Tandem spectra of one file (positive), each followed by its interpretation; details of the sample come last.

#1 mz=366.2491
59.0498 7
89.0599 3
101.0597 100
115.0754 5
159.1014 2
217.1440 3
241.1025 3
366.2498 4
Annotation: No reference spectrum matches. No formula scored well. By mass alone: 115.0754 C6H11O2+, 101.0597 C5H9O2+, 59.0498 C3H7O+. Retention time: 11.7 min. CE 30.

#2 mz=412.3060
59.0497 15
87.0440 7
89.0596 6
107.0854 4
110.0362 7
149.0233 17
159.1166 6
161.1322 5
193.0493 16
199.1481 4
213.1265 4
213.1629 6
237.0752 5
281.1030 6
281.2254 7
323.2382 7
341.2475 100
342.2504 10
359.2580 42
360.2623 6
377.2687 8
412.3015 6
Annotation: [M+NH4]+ of C23H38O5; probably Norcholic acid, CC(CC(=O)O)C1CCC2C3C(O)CC4CC(O)CCC4(C)C3CC(O)C12C or a near isomer. Likely class: Steroids and steroid derivatives. Estimated probability 0.75. Retention time: 11.7 min. CE 30.
Annotated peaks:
  59.0497: C3H7O+
  87.0440: C4H7O2+
  107.0854: C8H11+
  149.0233: C8H5O3+
  159.1166: C12H15+
  161.1322: C12H17+
  193.0493: C10H9O4+
  199.1481: C15H19+
  213.1265: C15H17O+
  213.1629: C16H21+
  281.2254: C21H29+
  323.2382: C23H31O+
  341.2475: C23H33O2+
  359.2580: C23H35O3+
  377.2687: C23H37O4+
  412.3015: C23H42NO5+ (precursor)
Structure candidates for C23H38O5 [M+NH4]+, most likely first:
  0.28 Norcholic acid, CC(CC(=O)O)C1CCC2C3C(O)CC4CC(O)CCC4(C)C3CC(O)C12C
  0.07 CC(CCC(=O)O)C1CCC2C1C(O)CC1C2C(O)CC2CC(O)CCC21C
  0.05 CC(CCC(=O)O)C1CCC2C3C(O)CC4CC(O)CCC4C3CC(O)C12C
  0.03 Noravicholic acid, CC(CC(=O)O)C1C(O)CC2C3C(O)CC4CC(O)CCC4(C)C3CCC21C
  0.57 other

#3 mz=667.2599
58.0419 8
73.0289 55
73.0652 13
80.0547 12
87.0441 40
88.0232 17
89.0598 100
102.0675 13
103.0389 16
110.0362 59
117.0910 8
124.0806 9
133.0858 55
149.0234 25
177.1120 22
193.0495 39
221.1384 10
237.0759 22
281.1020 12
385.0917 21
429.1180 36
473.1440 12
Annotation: Best ion formula, uncertain: C32H43O15+. Estimated probability 0.52. Retention time: 11.7 min. CE 30.
Annotated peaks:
  73.0289: C3H5O2+
  73.0652: C4H9O+
  87.0441: C4H7O2+
  89.0598: C4H9O2+
  103.0389: C4H7O3+
  110.0362: C6H6O2+•
  117.0910: C6H13O2+
  149.0234: C8H5O3+
  177.1120: C8H17O4+
  193.0495: C10H9O4+
  221.1384: C10H21O5+
  237.0759: C12H13O5+
  281.1020: C14H17O6+
  385.0917: C20H17O8+
  429.1180: C22H21O9+
  473.1440: C24H25O10+

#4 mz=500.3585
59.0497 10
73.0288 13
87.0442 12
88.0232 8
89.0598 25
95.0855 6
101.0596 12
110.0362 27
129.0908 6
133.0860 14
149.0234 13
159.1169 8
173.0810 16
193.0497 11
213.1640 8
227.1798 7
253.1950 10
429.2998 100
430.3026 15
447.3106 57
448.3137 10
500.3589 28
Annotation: Best ion formula, uncertain: C27H50NO7+. The call may need more than this one scan. Estimated probability 0.57. Retention time: 11.7 min. CE 30.
Annotated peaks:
  59.0497: C3H7O+
  73.0288: C3H5O2+
  87.0442: C4H7O2+
  95.0855: C7H11+
  101.0596: C5H9O2+
  110.0362: C6H6O2+•
  129.0908: C7H13O2+
  149.0234: C8H5O3+
  159.1169: C12H15+
  173.0810: C8H13O4+
  193.0497: C10H9O4+
  213.1640: C16H21+
  227.1798: C17H23+
  253.1950: C19H25+
  429.2998: C27H41O4+
  447.3106: C27H43O5+
  500.3589: C27H50NO7+ (precursor)
Structure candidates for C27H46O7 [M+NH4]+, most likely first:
  0.07 CC(CCC(=O)OCC(O)CO)C1CCC2C3C(O)CC4CC(O)CCC4(C)C3CC(O)C12C (in silico)
  0.04 CC(CCC(=O)OC(CO)CO)C1CCC2C3C(O)CC4CC(O)CCC4(C)C3CC(O)C12C (in silico)
  0.89 other

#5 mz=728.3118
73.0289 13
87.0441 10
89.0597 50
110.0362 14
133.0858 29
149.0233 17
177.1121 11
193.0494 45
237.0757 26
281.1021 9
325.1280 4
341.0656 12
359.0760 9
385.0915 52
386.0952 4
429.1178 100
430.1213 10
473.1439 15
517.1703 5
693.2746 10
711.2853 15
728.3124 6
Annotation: Likely formula C34H46O16 ([M+NH4]+, ion C34H50NO16+). Estimated probability 0.85. Retention time: 11.7 min. CE 30.
Annotated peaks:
  73.0289: C3H5O2+
  87.0441: C4H7O2+
  89.0597: C4H9O2+
  110.0362: C6H6O2+•
  149.0233: C8H5O3+
  177.1121: C8H17O4+
  193.0494: C10H9O4+
  237.0757: C12H13O5+
  281.1021: C14H17O6+
  341.0656: C18H13O7+
  359.0760: C18H15O8+
  385.0915: C20H17O8+
  693.2746: C34H45O15+
  711.2853: C34H47O16+
  728.3124: C34H50NO16+ (precursor)
Structure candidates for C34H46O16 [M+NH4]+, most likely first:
  0.12 O=C(OCCOCCOCCOCCO)c1ccc(C(=O)OCCOC(=O)c2ccc(C(=O)OCCOCCOCCOCCO)cc2)cc1 (in silico)
  0.03 O=C(OCCOCCOCCOCCO)c1cccc(C(=O)OCCOC(=O)c2cccc(C(=O)OCCOCCOCCOCCO)c2)c1 (in silico)
  0.85 other

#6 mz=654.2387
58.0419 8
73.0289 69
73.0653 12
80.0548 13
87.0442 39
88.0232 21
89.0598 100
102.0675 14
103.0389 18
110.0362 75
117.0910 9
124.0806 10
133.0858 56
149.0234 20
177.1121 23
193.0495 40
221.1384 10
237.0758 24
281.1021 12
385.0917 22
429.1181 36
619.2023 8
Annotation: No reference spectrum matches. Ranked ion formulas (unconfirmed): C30H40NO15+, score 0.80. The first would be C30H36O15 as [M+NH4]+. If C30H40NO15+: fragments: 619.2023 C30H35O14+, 429.1181 C22H21O9+, 385.0917 C20H17O8+, 281.1021 C14H17O6+, 237.0758 C12H13O5+, 221.1384 C10H21O5+, 193.0495 C10H9O4+, 177.1121 C8H17O4+, 149.0234 C8H5O3+, 117.0910 C6H13O2+, 103.0389 C4H7O3+, 89.0598 C4H9O2+, 87.0442 C4H7O2+, 73.0653 C4H9O+, 73.0289 C3H5O2+. Retention time: 11.7 min. CE 30.

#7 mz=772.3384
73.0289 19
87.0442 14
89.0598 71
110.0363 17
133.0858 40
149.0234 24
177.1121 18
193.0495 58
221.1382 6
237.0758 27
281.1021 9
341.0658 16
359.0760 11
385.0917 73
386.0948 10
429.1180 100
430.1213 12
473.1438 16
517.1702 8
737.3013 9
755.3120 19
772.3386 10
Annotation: Likely formula C36H50O17 ([M+NH4]+, ion C36H54NO17+). Estimated probability 0.77. Retention time: 11.7 min. CE 30.
Annotated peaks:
  73.0289: C3H5O2+
  87.0442: C4H7O2+
  89.0598: C4H9O2+
  110.0363: C6H6O2+•
  149.0234: C8H5O3+
  177.1121: C8H17O4+
  193.0495: C10H9O4+
  221.1382: C10H21O5+
  237.0758: C12H13O5+
  281.1021: C14H17O6+
  341.0658: C18H13O7+
  359.0760: C18H15O8+
  385.0917: C20H17O8+
  737.3013: C36H49O16+
  755.3120: C36H51O17+
  772.3386: C36H54NO17+ (precursor)

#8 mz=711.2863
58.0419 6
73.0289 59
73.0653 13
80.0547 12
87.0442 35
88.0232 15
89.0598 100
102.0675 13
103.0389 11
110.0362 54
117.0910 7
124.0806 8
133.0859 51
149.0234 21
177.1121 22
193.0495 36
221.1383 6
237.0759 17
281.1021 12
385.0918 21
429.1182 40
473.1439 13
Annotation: Best ion formula, uncertain: C34H47O16+. Estimated probability 0.52. Retention time: 11.7 min. CE 30.
Annotated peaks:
  73.0289: C3H5O2+
  73.0653: C4H9O+
  87.0442: C4H7O2+
  89.0598: C4H9O2+
  103.0389: C4H7O3+
  110.0362: C6H6O2+•
  117.0910: C6H13O2+
  149.0234: C8H5O3+
  177.1121: C8H17O4+
  193.0495: C10H9O4+
  221.1383: C10H21O5+
  237.0759: C12H13O5+
  281.1021: C14H17O6+
  385.0918: C20H17O8+
  429.1182: C22H21O9+
  473.1439: C24H25O10+
Structure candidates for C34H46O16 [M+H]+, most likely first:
  0.10 O=C(OCCOCCOCCOCCO)c1ccc(C(=O)OCCOC(=O)c2ccc(C(=O)OCCOCCOCCOCCO)cc2)cc1 (in silico)
  0.90 other

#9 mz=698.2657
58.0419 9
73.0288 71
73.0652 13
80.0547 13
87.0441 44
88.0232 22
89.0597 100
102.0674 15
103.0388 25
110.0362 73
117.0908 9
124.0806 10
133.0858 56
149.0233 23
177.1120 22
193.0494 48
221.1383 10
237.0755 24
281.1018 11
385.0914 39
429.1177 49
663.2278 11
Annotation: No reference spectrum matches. Ranked ion formulas (unconfirmed): C32H44NO16+, score 0.82. The first would be C32H40O16 as [M+NH4]+. If C32H44NO16+: peaks explained: 663.2278 C32H39O15+, 429.1177 C22H21O9+, 385.0914 C20H17O8+, 281.1018 C14H17O6+, 237.0755 C12H13O5+, 221.1383 C10H21O5+, 193.0494 C10H9O4+, 177.1120 C8H17O4+, 149.0233 C8H5O3+, 117.0908 C6H13O2+, 103.0388 C4H7O3+, 89.0597 C4H9O2+, 87.0441 C4H7O2+, 73.0652 C4H9O+, 73.0288 C3H5O2+. Losses from the precursor: H2O + NH3 to 663.2278. Retention time: 11.8 min. CE 30.

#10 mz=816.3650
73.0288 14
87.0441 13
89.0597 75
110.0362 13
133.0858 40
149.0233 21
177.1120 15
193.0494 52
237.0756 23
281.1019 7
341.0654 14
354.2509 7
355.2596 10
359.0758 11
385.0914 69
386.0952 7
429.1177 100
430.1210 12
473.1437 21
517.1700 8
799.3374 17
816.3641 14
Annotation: Likely formula C38H54O18 ([M+NH4]+, ion C38H58NO18+). Estimated probability 0.77. Retention time: 11.8 min. CE 30.
Annotated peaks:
  73.0288: C3H5O2+
  87.0441: C4H7O2+
  89.0597: C4H9O2+
  110.0362: C6H6O2+•
  149.0233: C8H5O3+
  177.1120: C8H17O4+
  193.0494: C10H9O4+
  237.0756: C12H13O5+
  281.1019: C14H17O6+
  341.0654: C18H13O7+
  359.0758: C18H15O8+
  385.0914: C20H17O8+
  429.1177: C22H21O9+
  799.3374: C38H55O18+
  816.3641: C38H58NO18+ (precursor)

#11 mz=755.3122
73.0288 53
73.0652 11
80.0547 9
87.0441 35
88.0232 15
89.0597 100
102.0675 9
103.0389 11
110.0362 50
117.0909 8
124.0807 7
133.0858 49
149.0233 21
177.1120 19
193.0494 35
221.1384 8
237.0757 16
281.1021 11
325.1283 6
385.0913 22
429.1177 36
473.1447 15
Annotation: Best ion formula, uncertain: C36H51O17+. Another ion of the same compound would help confirm this. Estimated probability 0.68. Retention time: 11.8 min. CE 30.
Annotated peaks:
  73.0288: C3H5O2+
  73.0652: C4H9O+
  87.0441: C4H7O2+
  89.0597: C4H9O2+
  103.0389: C4H7O3+
  110.0362: C6H6O2+•
  117.0909: C6H13O2+
  149.0233: C8H5O3+
  177.1120: C8H17O4+
  193.0494: C10H9O4+
  221.1384: C10H21O5+
  237.0757: C12H13O5+
  281.1021: C14H17O6+
  325.1283: C16H21O7+
  385.0913: C20H17O8+
  429.1177: C22H21O9+
  473.1447: C24H25O10+

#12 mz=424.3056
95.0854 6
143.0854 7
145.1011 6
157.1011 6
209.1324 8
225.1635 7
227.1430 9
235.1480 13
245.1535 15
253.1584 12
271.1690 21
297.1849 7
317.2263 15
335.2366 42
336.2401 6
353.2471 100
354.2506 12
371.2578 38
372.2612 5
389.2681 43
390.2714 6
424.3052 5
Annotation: Tentatively 7-Ketodeoxycholic acid, CC(CCC(=O)O)C1CCC2C3C(=O)CC4CC(O)CCC4(C)C3CC(O)C12C (C24H38O5, [M+NH4]+). Likely class: Steroids and steroid derivatives. Estimated probability 0.67. Retention time: 11.8 min. CE 30.
Annotated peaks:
  95.0854: C7H11+
  143.0854: C11H11+
  145.1011: C11H13+
  157.1011: C12H13+
  209.1324: C16H17+
  225.1635: C17H21+
  227.1430: C16H19O+
  335.2366: C24H31O+
  353.2471: C24H33O2+
  371.2578: C24H35O3+
  389.2681: C24H37O4+
  424.3052: C24H42NO5+ (precursor)
Structure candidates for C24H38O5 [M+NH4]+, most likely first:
  0.67 7-Ketodeoxycholic acid, CC(CCC(=O)O)C1CCC2C3C(=O)CC4CC(O)CCC4(C)C3CC(O)C12C
  0.33 other

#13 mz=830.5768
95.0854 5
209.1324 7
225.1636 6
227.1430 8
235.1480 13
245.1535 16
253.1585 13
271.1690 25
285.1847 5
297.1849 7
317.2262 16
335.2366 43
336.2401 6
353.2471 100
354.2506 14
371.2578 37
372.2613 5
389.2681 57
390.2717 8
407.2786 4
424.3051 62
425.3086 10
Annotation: Tentatively 3-alpha-7-beta-12-keto, CC(CCC(=O)O)C1CCC2C3C(O)CC4CC(O)CCC4(C)C3CC(=O)C12C (C24H38O5, [2M+NH4]+). Likely class: Steroids and steroid derivatives. Another ion of the same compound would help confirm this. Estimated probability 0.54. Retention time: 11.8 min. CE 30.
Annotated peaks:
  95.0854: C7H11+
  209.1324: C16H17+
  225.1636: C17H21+
  227.1430: C16H19O+
  235.1480: C18H19+
  245.1535: C16H21O2+
  253.1585: C18H21O+
  271.1690: C18H23O2+
  285.1847: C19H25O2+
  297.1849: C20H25O2+
  317.2262: C24H29+
  335.2366: C24H31O+
  353.2471: C24H33O2+
  371.2578: C24H35O3+
  389.2681: C24H37O4+
  407.2786: C24H39O5+
  424.3051: C24H42NO5+

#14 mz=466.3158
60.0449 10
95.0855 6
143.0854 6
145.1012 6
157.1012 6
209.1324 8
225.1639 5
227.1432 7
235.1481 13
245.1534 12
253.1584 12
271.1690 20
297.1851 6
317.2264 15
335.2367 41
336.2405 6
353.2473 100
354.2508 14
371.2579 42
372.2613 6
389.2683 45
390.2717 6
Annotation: Likely formula C26H40O6 ([M+NH4]+, ion C26H44NO6+). Estimated probability 0.71. Retention time: 11.8 min. CE 30.
Annotated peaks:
  95.0855: C7H11+
  143.0854: C11H11+
  145.1012: C11H13+
  157.1012: C12H13+
  209.1324: C16H17+
  225.1639: C17H21+
  227.1432: C16H19O+
  235.1481: C18H19+
  245.1534: C16H21O2+
  253.1584: C18H21O+
  317.2264: C24H29+
  335.2367: C24H31O+
  353.2473: C24H33O2+
  371.2579: C24H35O3+
  389.2683: C24H37O4+

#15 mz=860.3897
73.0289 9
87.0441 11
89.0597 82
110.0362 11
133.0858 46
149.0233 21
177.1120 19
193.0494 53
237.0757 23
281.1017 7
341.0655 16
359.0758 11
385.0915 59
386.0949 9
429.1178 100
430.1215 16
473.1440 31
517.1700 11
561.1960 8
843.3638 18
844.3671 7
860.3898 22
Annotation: Likely formula C40H58O19 ([M+NH4]+, ion C40H62NO19+). Estimated probability 0.76. Retention time: 11.8 min. CE 30.
Annotated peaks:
  73.0289: C3H5O2+
  87.0441: C4H7O2+
  89.0597: C4H9O2+
  110.0362: C6H6O2+•
  149.0233: C8H5O3+
  177.1120: C8H17O4+
  193.0494: C10H9O4+
  237.0757: C12H13O5+
  281.1017: C14H17O6+
  341.0655: C18H13O7+
  359.0758: C18H15O8+
  385.0915: C20H17O8+
  429.1178: C22H21O9+
  473.1440: C24H25O10+
  843.3638: C40H59O19+
  860.3898: C40H62NO19+ (precursor)

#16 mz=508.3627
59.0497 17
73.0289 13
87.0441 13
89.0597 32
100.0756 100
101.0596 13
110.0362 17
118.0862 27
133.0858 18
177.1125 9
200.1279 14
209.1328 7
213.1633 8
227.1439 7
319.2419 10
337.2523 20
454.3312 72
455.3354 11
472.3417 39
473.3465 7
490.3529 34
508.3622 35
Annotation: [M+H]+ of C29H49NO6; probably Val-CA, CC(C)C(NC(=O)CCC(C)C1CCC2C3C(O)CC4CC(O)CCC4(C)C3CC(O)C12C)C(=O)O or a near isomer. Estimated probability 0.77. Retention time: 11.8 min. CE 30.
Annotated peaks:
  59.0497: C3H7O+
  73.0289: C3H5O2+
  87.0441: C4H7O2+
  100.0756: C5H10NO+
  101.0596: C5H9O2+
  110.0362: C6H6O2+•
  118.0862: C5H12NO2+
  200.1279: C10H18NO3+
  209.1328: C16H17+
  213.1633: C16H21+
  227.1439: C16H19O+
  454.3312: C29H44NO3+
  472.3417: C29H46NO4+
  490.3529: C29H48NO5+
  508.3622: C29H50NO6+ (precursor)

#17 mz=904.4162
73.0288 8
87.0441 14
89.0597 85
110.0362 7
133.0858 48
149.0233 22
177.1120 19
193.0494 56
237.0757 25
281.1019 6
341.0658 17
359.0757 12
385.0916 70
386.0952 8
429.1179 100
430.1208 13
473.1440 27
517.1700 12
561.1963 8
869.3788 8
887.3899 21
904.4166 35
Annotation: Likely formula C42H62O20 ([M+NH4]+, ion C42H66NO20+). Estimated probability 0.85. Retention time: 11.8 min. CE 30.
Annotated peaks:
  73.0288: C3H5O2+
  87.0441: C4H7O2+
  89.0597: C4H9O2+
  149.0233: C8H5O3+
  177.1120: C8H17O4+
  193.0494: C10H9O4+
  237.0757: C12H13O5+
  281.1019: C14H17O6+
  341.0658: C18H13O7+
  359.0757: C18H15O8+
  385.0916: C20H17O8+
  429.1179: C22H21O9+
  473.1440: C24H25O10+
  869.3788: C42H61O19+
  887.3899: C42H63O20+
  904.4166: C42H66NO20+ (precursor)
Structure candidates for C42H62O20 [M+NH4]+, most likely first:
  0.06 O=C(OCCOCCOCCOCCOCCOCCO)c1ccc(C(=O)OCCOC(=O)c2ccc(C(=O)OCCOCCOCCOCCOCCOCCO)cc2)cc1 (in silico)
  0.04 O=C(OCCOCCOCCOCCOCCOCCO)c1cccc(C(=O)OCCOC(=O)c2cccc(C(=O)OCCOCCOCCOCCOCCOCCO)c2)c1 (in silico)
  0.90 other

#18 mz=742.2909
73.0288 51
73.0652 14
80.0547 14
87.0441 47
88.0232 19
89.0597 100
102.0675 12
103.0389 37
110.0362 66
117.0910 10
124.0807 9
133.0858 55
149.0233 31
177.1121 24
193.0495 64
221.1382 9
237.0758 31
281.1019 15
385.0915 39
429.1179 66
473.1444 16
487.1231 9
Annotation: Likely formula C34H44O17 ([M+NH4]+, ion C34H48NO17+). Estimated probability 0.74. Retention time: 11.8 min. CE 30.
Annotated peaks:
  73.0288: C3H5O2+
  73.0652: C4H9O+
  87.0441: C4H7O2+
  89.0597: C4H9O2+
  103.0389: C4H7O3+
  110.0362: C6H6O2+•
  117.0910: C6H13O2+
  149.0233: C8H5O3+
  177.1121: C8H17O4+
  193.0495: C10H9O4+
  221.1382: C10H21O5+
  237.0758: C12H13O5+
  281.1019: C14H17O6+
  385.0915: C20H17O8+
  429.1179: C22H21O9+
  473.1444: C24H25O10+

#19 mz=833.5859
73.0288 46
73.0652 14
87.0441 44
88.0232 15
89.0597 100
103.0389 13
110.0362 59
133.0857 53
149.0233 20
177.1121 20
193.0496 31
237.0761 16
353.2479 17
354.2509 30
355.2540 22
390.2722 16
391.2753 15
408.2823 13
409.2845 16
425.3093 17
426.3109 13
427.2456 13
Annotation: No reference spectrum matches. No formula scored well. By mass alone: 103.0389 C4H7O3+, 89.0597 C4H9O2+, 87.0441 C4H7O2+, 73.0652 C4H9O+, 73.0288 C3H5O2+. Commonly read as 89.0597 (polyethylene glycol unit), though other structures fit. Retention time: 11.8 min. CE 30.

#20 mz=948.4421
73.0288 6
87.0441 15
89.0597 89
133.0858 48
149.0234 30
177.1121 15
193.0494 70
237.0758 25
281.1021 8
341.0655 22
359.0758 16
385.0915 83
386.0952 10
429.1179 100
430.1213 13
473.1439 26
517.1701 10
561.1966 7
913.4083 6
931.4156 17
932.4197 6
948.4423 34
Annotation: Likely formula C44H66O21 ([M+NH4]+, ion C44H70NO21+). Estimated probability 0.78. Retention time: 11.8 min. CE 30.
Annotated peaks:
  73.0288: C3H5O2+
  87.0441: C4H7O2+
  89.0597: C4H9O2+
  149.0234: C8H5O3+
  177.1121: C8H17O4+
  193.0494: C10H9O4+
  237.0758: C12H13O5+
  281.1021: C14H17O6+
  341.0655: C18H13O7+
  359.0758: C18H15O8+
  385.0915: C20H17O8+
  429.1179: C22H21O9+
  473.1439: C24H25O10+
  517.1701: C26H29O11+
  913.4083: C44H65O20+
  931.4156: C44H67O21+
  948.4423: C44H70NO21+ (precursor)

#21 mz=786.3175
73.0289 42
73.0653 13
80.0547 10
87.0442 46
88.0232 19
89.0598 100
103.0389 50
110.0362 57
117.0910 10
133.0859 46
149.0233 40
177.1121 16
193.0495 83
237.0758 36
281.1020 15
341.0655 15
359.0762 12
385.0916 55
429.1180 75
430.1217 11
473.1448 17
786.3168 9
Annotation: Likely formula C36H48O18 ([M+NH4]+, ion C36H52NO18+). Estimated probability 0.74. Retention time: 11.8 min. CE 30.
Annotated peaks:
  73.0289: C3H5O2+
  73.0653: C4H9O+
  87.0442: C4H7O2+
  89.0598: C4H9O2+
  103.0389: C4H7O3+
  110.0362: C6H6O2+•
  117.0910: C6H13O2+
  149.0233: C8H5O3+
  177.1121: C8H17O4+
  193.0495: C10H9O4+
  237.0758: C12H13O5+
  281.1020: C14H17O6+
  341.0655: C18H13O7+
  359.0762: C18H15O8+
  385.0916: C20H17O8+
  429.1180: C22H21O9+
  473.1448: C24H25O10+
  786.3168: C36H52NO18+ (precursor)

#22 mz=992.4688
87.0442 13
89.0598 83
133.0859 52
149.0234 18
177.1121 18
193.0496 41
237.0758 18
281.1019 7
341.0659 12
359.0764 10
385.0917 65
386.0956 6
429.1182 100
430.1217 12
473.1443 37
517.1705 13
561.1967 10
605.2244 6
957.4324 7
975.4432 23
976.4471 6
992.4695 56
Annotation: Likely formula C46H70O22 ([M+NH4]+, ion C46H74NO22+). Estimated probability 0.80. Retention time: 11.8 min. CE 30.
Annotated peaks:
  87.0442: C4H7O2+
  89.0598: C4H9O2+
  149.0234: C8H5O3+
  177.1121: C8H17O4+
  193.0496: C10H9O4+
  237.0758: C12H13O5+
  281.1019: C14H17O6+
  341.0659: C18H13O7+
  359.0764: C18H15O8+
  385.0917: C20H17O8+
  429.1182: C22H21O9+
  473.1443: C24H25O10+
  517.1705: C26H29O11+
  957.4324: C46H69O21+
  975.4432: C46H71O22+
  992.4695: C46H74NO22+ (precursor)

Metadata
MS platform: Thermo Scientific Q Exactive Plus
